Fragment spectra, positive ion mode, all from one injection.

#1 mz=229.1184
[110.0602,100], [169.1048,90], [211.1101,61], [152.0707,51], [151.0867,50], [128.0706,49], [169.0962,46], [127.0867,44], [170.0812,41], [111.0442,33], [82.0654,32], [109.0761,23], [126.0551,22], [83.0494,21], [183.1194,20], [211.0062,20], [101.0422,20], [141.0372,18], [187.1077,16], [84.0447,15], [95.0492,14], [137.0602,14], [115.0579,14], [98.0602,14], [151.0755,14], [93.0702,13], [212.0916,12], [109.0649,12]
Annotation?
Losses from the precursor: NH3 to 212.0916, C2H2O to 187.1077, C2H4O2 to 169.0962. Low-mass fragments fit 170.0812 C8H12NO3+, 152.0707 C8H10NO2+, 151.0867 C8H11N2O+, 151.0755 C9H11O2+, 137.0602 C8H9O2+, 128.0706 C6H10NO2+, 127.0867 C6H11N2O+, 126.0551 C6H8NO2+, 111.0442 C6H7O2+, 110.0602 C6H8NO+, 109.0761 C6H9N2+, 109.0649 C7H9O+, 98.0602 C5H8NO+, 95.0492 C6H7O+, 93.0702 C7H9+, 84.0447 C4H6NO+, 83.0494 C5H7O+, 82.0654 C5H8N+. RT 1.5 min.

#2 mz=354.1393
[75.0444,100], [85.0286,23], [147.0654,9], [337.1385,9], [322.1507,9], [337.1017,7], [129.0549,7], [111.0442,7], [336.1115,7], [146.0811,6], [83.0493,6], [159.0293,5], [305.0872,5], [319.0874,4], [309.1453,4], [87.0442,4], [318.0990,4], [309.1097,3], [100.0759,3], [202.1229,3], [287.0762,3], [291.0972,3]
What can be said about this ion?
Likely formula C13H20O10 ([M+NH4]+, ion C13H24NO10+). RT 1.6 min.
Peaks: 305.0872: C12H17O9+ (loss of CH7NO); 159.0293: C6H7O5+; 147.0654: C6H11O4+; 129.0549: C6H9O3+; 111.0442: C6H7O2+; 85.0286: C4H5O2+; 83.0493: C5H7O+; 75.0444: C3H7O2+

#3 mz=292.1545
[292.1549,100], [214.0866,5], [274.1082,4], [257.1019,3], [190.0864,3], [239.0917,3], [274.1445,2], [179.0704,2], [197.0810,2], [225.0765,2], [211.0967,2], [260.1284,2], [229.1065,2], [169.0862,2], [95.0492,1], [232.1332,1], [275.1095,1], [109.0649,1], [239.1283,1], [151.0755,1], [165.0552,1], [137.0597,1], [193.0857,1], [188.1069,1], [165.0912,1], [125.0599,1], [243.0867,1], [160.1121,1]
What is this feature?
Tentative composition C16H22NO4+. RT 3.4 min.
Peaks: 292.1549: C16H22NO4+ (precursor); 274.1445: C16H20NO3+ (loss of H2O); 260.1284: C15H18NO3+ (loss of CH4O); 239.1283: C13H19O4+ (loss of C3H3N); 232.1332: C14H18NO2+ (loss of C2H4O2); 214.0866: C13H12NO2+ (loss of C3H10O2); 211.0967: C11H15O4+ (loss of C5H7N); 197.0810: C10H13O4+ (loss of C6H9N); 193.0857: C11H13O3+ (loss of C5H9NO); 190.0864: C11H12NO2+; 188.1069: C12H14NO+; 179.0704: C10H11O3+; 169.0862: C9H13O3+; 165.0912: C10H13O2+; 165.0552: C9H9O3+; 160.1121: C11H14N+; 151.0755: C9H11O2+; 137.0597: C8H9O2+; 125.0599: C7H9O2+; 109.0649: C7H9O+; 95.0492: C6H7O+

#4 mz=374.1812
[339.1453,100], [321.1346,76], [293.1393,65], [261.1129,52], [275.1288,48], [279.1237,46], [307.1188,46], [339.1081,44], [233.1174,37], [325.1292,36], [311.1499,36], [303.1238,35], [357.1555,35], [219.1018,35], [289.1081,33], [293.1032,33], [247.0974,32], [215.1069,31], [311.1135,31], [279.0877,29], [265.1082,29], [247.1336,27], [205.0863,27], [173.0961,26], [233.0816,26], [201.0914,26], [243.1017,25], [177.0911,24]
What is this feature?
Likely formula C17H24O8 ([M+NH4]+, ion C17H28NO8+). RT 4.7 min.
Peaks: 357.1555: C17H25O8+ (loss of NH3); 325.1292: C16H21O7+ (loss of CH7NO); 321.1346: C17H21O6+ (loss of 2 H2O + NH3); 311.1499: C16H23O6+ (loss of CH5NO2); 311.1135: C15H19O7+ (loss of C2H9NO); 307.1188: C16H19O6+ (loss of CH9NO2); 303.1238: C17H19O5+ (loss of H9NO3); 293.1393: C16H21O5+ (loss of CH7NO3); 293.1032: C15H17O6+ (loss of C2H11NO2); 289.1081: C16H17O5+ (loss of CH11NO3); 279.1237: C15H19O5+ (loss of C2H9NO3); 275.1288: C16H19O4+ (loss of CH9NO4); 265.1082: C14H17O5+; 261.1129: C15H17O4+; 247.1336: C15H19O3+; 247.0974: C14H15O4+; 243.1017: C15H15O3+; 233.1174: C14H17O3+; 215.1069: C14H15O2+; 205.0863: C12H13O3+; 201.0914: C13H13O2+; 177.0911: C11H13O2+; 173.0961: C12H13O+

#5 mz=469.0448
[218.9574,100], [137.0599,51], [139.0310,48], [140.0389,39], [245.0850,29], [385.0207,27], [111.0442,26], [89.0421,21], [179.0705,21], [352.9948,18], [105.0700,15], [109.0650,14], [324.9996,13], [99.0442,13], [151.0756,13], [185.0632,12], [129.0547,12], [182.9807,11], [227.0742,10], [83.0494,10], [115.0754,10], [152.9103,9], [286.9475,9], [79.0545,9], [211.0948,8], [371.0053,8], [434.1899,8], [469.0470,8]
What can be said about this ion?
Low-mass fragments fit 151.0756 C9H11O2+, 137.0599 C8H9O2+, 129.0547 C6H9O3+, 115.0754 C6H11O2+, 111.0442 C6H7O2+, 109.0650 C7H9O+, 105.0700 C8H9+, 99.0442 C5H7O2+, 83.0494 C5H7O+, 79.0545 C6H7+. RT 6.6 min.

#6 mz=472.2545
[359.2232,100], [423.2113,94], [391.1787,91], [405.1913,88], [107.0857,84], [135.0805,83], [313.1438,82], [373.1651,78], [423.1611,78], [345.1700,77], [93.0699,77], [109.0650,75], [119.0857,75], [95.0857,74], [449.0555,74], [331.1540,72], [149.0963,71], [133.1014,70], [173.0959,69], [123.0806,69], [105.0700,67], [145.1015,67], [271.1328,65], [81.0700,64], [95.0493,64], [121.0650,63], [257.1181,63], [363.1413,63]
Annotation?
Likely formula C23H34O9 ([M+NH4]+, ion C23H38NO9+). RT 9.2 min.
Peaks: 405.1913: C22H29O7+ (loss of CH9NO2); 373.1651: C21H25O6+ (loss of C2H13NO3); 345.1700: C20H25O5+; 257.1181: C16H17O3+; 173.0959: C12H13O+; 149.0963: C10H13O+; 145.1015: C11H13+; 135.0805: C9H11O+; 133.1014: C10H13+; 123.0806: C8H11O+; 121.0650: C8H9O+; 119.0857: C9H11+; 109.0650: C7H9O+; 107.0857: C8H11+; 105.0700: C8H9+; 95.0857: C7H11+; 95.0493: C6H7O+; 93.0699: C7H9+; 81.0700: C6H9+

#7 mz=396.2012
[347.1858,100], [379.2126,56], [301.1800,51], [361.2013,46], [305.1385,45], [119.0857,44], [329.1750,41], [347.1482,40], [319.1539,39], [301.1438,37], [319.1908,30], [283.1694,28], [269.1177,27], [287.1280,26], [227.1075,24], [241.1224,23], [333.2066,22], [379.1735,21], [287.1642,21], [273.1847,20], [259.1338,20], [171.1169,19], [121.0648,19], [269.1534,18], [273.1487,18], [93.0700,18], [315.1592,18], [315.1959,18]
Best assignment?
Likely formula C20H26O7 ([M+NH4]+, ion C20H30NO7+). RT 9.2 min.
Candidates for C20H26O7 [M+NH4]+, with the chance of each: COC(=O)CC1OC(=O)C=C2C3(C)CCCC(C)(C(C)=O)C3C(O)C3OC213 (0.11); none of these (0.89)
Peaks: 319.1908: C19H27O4+ (loss of CH3NO3); 319.1539: C18H23O5+ (loss of C2H7NO2); 315.1592: C19H23O4+ (loss of CH7NO3); 305.1385: C17H21O5+ (loss of C3H9NO2); 301.1800: C19H25O3+ (loss of CH5NO4); 301.1438: C18H21O4+ (loss of C2H9NO3); 287.1642: C18H23O3+; 287.1280: C17H19O4+; 283.1694: C19H23O2+; 273.1847: C18H25O2+; 273.1487: C17H21O3+; 269.1534: C18H21O2+; 269.1177: C17H17O3+; 259.1338: C16H19O3+; 171.1169: C13H15+; 121.0648: C8H9O+; 119.0857: C9H11+; 93.0700: C7H9+

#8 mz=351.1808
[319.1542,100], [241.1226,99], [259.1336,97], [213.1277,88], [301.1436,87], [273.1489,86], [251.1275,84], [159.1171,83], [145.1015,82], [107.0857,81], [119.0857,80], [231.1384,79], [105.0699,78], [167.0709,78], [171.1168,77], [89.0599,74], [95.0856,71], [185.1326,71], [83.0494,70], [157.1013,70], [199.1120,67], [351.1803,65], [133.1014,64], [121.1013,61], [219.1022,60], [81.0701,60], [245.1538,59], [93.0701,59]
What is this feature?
Likely formula C19H26O6 ([M+H]+, ion C19H27O6+). RT 9.5 min.
Peaks: 351.1803: C19H27O6+ (precursor); 319.1542: C18H23O5+ (loss of CH4O); 301.1436: C18H21O4+ (loss of CH6O2); 273.1489: C17H21O3+ (loss of C2H6O3); 259.1336: C16H19O3+ (loss of C3H8O3); 251.1275: C14H19O4+; 245.1538: C16H21O2+; 241.1226: C16H17O2+; 231.1384: C15H19O2+; 219.1022: C13H15O3+; 213.1277: C15H17O+; 199.1120: C14H15O+; 185.1326: C14H17+; 171.1168: C13H15+; 167.0709: C9H11O3+; 159.1171: C12H15+; 157.1013: C12H13+; 145.1015: C11H13+; 133.1014: C10H13+; 121.1013: C9H13+; 119.0857: C9H11+; 107.0857: C8H11+; 105.0699: C8H9+; 95.0856: C7H11+; 93.0701: C7H9+; 89.0599: C4H9O2+; 83.0494: C5H7O+; 81.0701: C6H9+

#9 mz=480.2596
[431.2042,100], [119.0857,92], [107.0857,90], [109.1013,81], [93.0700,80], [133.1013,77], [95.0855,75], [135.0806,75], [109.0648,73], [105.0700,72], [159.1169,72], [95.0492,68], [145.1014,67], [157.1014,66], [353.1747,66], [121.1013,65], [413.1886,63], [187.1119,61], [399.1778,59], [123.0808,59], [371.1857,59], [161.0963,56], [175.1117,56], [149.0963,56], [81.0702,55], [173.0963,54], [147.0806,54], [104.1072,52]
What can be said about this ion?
Ion formula C25H38NO8+; adduct and structure open. RT 9.8 min.
Peaks: 371.1857: C22H27O5+; 353.1747: C22H25O4+; 187.1119: C13H15O+; 175.1117: C12H15O+; 173.0963: C12H13O+; 161.0963: C11H13O+; 159.1169: C12H15+; 157.1014: C12H13+; 149.0963: C10H13O+; 147.0806: C10H11O+; 145.1014: C11H13+; 135.0806: C9H11O+; 133.1013: C10H13+; 123.0808: C8H11O+; 121.1013: C9H13+; 119.0857: C9H11+; 109.1013: C8H13+; 109.0648: C7H9O+; 107.0857: C8H11+; 105.0700: C8H9+; 95.0855: C7H11+; 95.0492: C6H7O+; 93.0700: C7H9+; 81.0702: C6H9+

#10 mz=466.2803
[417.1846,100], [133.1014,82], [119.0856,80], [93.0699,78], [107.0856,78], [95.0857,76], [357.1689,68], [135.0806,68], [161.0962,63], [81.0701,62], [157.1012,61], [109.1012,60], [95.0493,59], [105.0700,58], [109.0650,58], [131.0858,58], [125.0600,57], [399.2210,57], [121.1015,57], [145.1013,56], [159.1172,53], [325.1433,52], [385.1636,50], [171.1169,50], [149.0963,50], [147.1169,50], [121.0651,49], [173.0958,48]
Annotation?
Tentative composition C25H40NO7+. RT 9.8 min.
Peaks: 173.0958: C12H13O+; 171.1169: C13H15+; 161.0962: C11H13O+; 159.1172: C12H15+; 157.1012: C12H13+; 149.0963: C10H13O+; 147.1169: C11H15+; 145.1013: C11H13+; 135.0806: C9H11O+; 133.1014: C10H13+; 131.0858: C10H11+; 125.0600: C7H9O2+; 121.1015: C9H13+; 121.0651: C8H9O+; 119.0856: C9H11+; 109.1012: C8H13+; 109.0650: C7H9O+; 107.0856: C8H11+; 105.0700: C8H9+; 95.0857: C7H11+; 95.0493: C6H7O+; 93.0699: C7H9+; 81.0701: C6H9+

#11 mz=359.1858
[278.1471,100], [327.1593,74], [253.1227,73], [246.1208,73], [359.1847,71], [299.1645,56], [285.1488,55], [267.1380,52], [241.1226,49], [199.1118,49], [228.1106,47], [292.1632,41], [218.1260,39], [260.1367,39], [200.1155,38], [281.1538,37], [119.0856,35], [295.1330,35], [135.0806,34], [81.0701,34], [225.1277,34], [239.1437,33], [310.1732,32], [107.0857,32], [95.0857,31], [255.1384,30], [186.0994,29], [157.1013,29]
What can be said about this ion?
Ion formula C21H27O5+; adduct and structure open. RT 9.8 min.
Peaks: 359.1847: C21H27O5+ (precursor); 327.1593: C20H23O4+ (loss of CH4O); 299.1645: C19H23O3+ (loss of C2H4O2); 295.1330: C19H19O3+ (loss of C2H8O2); 285.1488: C18H21O3+ (loss of C3H6O2); 281.1538: C19H21O2+ (loss of C2H6O3); 267.1380: C18H19O2+ (loss of C3H8O3); 255.1384: C17H19O2+; 253.1227: C17H17O2+; 241.1226: C16H17O2+; 239.1437: C17H19O+; 225.1277: C16H17O+; 199.1118: C14H15O+; 157.1013: C12H13+; 135.0806: C9H11O+; 119.0856: C9H11+; 107.0857: C8H11+; 95.0857: C7H11+; 81.0701: C6H9+

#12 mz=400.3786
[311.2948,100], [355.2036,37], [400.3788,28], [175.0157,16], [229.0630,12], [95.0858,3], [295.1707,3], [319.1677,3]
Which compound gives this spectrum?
Tentative composition C24H50NO3+. RT 10.6 min.
Peaks: 400.3788: C24H50NO3+ (precursor); 311.2948: C20H39O2+ (loss of C4H11NO)

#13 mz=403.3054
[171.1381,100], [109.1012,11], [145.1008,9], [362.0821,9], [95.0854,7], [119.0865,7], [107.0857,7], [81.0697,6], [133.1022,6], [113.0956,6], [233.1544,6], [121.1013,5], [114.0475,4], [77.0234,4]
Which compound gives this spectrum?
Tentatively Triethylene glycol bis(2-ethylhexanoate), CCCCC(CC)C(=O)OCCOCCOCCOC(=O)C(CC)CCCC (C22H42O6, [M+H]+). RT 10.9 min.
Candidates for C22H42O6 [M+H]+, with the chance of each: Triethylene glycol bis(2-ethylhexanoate), CCCCC(CC)C(=O)OCCOCCOCCOC(=O)C(CC)CCCC (0.57); none of these (0.43)
Peaks: 171.1381: C10H19O2+; 145.1008: C11H13+; 133.1022: C10H13+; 121.1013: C9H13+; 119.0865: C9H11+; 113.0956: C7H13O+; 109.1012: C8H13+; 107.0857: C8H11+; 95.0854: C7H11+; 81.0697: C6H9+; 77.0234: C2H5O3+

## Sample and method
Source given for the study: Ocean Environmental Samples
Acquired on: Q Exactive
Sample metadata: method: Q Exactive
Data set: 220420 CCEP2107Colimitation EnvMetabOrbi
